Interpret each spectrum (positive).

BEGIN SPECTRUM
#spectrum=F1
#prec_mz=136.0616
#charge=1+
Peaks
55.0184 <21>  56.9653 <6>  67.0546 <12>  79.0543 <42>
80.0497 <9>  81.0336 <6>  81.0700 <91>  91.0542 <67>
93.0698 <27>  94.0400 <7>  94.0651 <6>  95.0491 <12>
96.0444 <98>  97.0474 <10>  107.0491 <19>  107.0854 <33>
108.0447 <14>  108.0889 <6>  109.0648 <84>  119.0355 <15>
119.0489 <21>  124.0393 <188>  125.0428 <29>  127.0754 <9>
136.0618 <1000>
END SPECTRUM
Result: Best ion formula, uncertain: C5H6N5+. Retention time: 60 s.

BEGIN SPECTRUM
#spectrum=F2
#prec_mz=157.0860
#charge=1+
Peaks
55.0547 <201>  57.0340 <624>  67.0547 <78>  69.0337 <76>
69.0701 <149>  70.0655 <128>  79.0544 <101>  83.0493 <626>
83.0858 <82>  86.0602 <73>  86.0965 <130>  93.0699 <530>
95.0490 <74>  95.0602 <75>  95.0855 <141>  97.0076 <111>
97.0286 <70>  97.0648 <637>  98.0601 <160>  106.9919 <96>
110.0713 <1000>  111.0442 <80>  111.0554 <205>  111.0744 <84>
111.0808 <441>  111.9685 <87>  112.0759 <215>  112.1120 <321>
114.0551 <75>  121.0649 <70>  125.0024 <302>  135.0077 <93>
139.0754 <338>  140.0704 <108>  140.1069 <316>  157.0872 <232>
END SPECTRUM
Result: Losses from the precursor: H2O to 139.0754, CH2O2 to 111.0808, C2H4O2 to 97.0648, CH2O2 + H2O to 93.0699. Fragments with one fitting formula: 114.0551 C5H8NO2+, 112.0759 C6H10NO+, 111.0808 C7H11O+, 111.0554 C5H7N2O+, 111.0442 C6H7O2+, 110.0713 C5H8N3+, 98.0601 C5H8NO+, 97.0648 C6H9O+, 97.0286 C5H5O2+, 95.0855 C7H11+, 95.0602 C5H7N2+, 95.0490 C6H7O+, 93.0699 C7H9+, 86.0602 C4H8NO+, 83.0858 C6H11+, 83.0493 C5H7O+, 79.0544 C6H7+, 69.0701 C5H9+, 69.0337 C4H5O+, 67.0547 C5H7+, 57.0340 C3H5O+, 55.0547 C4H7+. Often a marker: 110.0713 (histidine immonium); isomers are possible. Formula: undetermined. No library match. Retention time: 61 s.

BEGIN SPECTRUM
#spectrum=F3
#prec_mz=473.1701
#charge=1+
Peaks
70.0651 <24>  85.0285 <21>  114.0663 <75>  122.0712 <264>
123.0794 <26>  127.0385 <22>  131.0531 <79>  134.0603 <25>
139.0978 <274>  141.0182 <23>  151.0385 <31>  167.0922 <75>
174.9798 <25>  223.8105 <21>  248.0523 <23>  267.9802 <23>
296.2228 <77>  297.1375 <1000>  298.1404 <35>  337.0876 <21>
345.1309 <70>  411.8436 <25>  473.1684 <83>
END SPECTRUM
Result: Losses from the precursor: C6H8O6 to 297.1375. Fragments with one fitting formula: 139.0978 C6H11N4+, 122.0712 C6H8N3+, 114.0663 C4H8N3O+. Formula candidates: C19H29N4O8S+, score 0.12. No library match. Retention time: 66 s.

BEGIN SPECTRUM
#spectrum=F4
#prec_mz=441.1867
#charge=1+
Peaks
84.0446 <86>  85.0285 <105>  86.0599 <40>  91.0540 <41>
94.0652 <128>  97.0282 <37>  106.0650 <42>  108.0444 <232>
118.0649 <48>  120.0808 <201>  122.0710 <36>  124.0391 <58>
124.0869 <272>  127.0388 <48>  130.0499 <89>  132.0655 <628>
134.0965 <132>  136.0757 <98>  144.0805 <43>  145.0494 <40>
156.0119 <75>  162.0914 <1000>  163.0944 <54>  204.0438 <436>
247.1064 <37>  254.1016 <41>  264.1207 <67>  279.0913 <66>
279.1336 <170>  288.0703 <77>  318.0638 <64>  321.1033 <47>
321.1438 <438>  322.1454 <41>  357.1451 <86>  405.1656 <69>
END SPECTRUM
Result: Losses from the precursor: C6H10O5 to 279.1336. Fragments with one fitting formula: 136.0757 C8H10NO+, 134.0965 C9H12N+, 132.0655 C5H10NO3+, 130.0499 C5H8NO3+, 124.0869 C6H10N3+, 124.0391 C6H6NO2+, 120.0808 C8H10N+, 108.0444 C6H6NO+, 94.0652 C6H8N+, 85.0285 C4H5O2+, 84.0446 C4H6NO+. Often a marker: 120.0808 (phenylalanine immonium); isomers are possible. Formula candidates: C20H29N2O9+, score 0.40. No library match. Retention time: 66 s.

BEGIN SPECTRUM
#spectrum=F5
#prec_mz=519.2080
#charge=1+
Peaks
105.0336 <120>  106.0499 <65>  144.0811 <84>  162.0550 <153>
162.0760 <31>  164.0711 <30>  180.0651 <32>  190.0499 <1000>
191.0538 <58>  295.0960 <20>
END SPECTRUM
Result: Fragments with one fitting formula: 144.0811 C10H10N+, 106.0499 C3H8NO3+. Formula candidates: C24H31N4O9+, score 0.31. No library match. Retention time: 72 s.

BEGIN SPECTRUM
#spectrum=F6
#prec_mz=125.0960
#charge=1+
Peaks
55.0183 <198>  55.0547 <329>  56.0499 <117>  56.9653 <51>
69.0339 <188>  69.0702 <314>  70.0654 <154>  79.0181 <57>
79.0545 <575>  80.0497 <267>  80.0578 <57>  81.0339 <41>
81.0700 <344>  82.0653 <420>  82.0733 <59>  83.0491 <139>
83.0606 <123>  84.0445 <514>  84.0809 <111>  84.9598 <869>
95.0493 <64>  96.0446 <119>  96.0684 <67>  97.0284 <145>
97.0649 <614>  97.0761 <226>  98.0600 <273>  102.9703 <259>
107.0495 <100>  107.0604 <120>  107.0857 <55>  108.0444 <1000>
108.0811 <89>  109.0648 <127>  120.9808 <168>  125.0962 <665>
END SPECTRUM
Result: Losses from the precursor: C2H4 to 97.0649, C3H6 to 83.0491, C2H6O to 79.0545, C4H8 to 69.0339. Fragments with one fitting formula: 109.0648 C7H9O+, 107.0857 C8H11+, 97.0761 C5H9N2+, 97.0649 C6H9O+, 95.0493 C6H7O+, 84.0809 C5H10N+, 83.0606 C4H7N2+, 83.0491 C5H7O+, 82.0653 C5H8N+, 81.0700 C6H9+, 80.0497 C5H6N+, 79.0545 C6H7+, 70.0654 C4H8N+, 69.0702 C5H9+, 69.0339 C4H5O+, 56.0499 C3H6N+, 55.0547 C4H7+, 55.0183 C3H3O+. Often a marker: 70.0654 (proline immonium); isomers are possible. Formula: undetermined. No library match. Retention time: 80 s.

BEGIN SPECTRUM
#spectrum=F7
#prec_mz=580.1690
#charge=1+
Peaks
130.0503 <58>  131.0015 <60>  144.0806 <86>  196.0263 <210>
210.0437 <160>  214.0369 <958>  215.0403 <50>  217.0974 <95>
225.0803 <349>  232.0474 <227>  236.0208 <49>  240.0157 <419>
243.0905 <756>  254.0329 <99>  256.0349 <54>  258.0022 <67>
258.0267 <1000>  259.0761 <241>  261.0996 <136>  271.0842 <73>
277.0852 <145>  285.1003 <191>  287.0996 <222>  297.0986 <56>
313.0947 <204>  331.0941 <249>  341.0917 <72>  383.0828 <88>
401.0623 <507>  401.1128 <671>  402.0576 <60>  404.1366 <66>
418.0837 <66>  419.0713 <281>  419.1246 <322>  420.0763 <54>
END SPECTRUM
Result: Fragments with one fitting formula: 144.0806 C10H10N+, 130.0503 C5H8NO3+. Formula: undetermined. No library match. Retention time: 85 s.

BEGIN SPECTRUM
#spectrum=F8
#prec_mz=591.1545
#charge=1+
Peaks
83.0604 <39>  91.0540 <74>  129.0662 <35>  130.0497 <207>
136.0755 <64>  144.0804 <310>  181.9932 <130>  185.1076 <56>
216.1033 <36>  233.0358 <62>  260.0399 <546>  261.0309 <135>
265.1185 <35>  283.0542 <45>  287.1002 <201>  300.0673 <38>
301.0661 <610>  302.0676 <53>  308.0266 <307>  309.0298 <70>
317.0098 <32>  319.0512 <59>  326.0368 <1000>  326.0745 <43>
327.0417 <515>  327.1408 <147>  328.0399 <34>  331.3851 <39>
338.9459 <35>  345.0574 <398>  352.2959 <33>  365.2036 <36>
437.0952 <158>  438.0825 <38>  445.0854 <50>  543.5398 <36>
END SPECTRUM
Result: Fragments with one fitting formula: 144.0804 C10H10N+, 136.0755 C8H10NO+, 130.0497 C5H8NO3+, 91.0540 C7H7+. Formula candidates: C18H32N4O16P+, score 0.30. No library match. Retention time: 89 s.

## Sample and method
Organism or sample type: Homo sapiens
Acquired on: Q Exactive
Sample: material: urine; method: C18 RP-UHPLC, positive mode, Q Exactive
Study: IIN - Seed Urine Data
MassIVE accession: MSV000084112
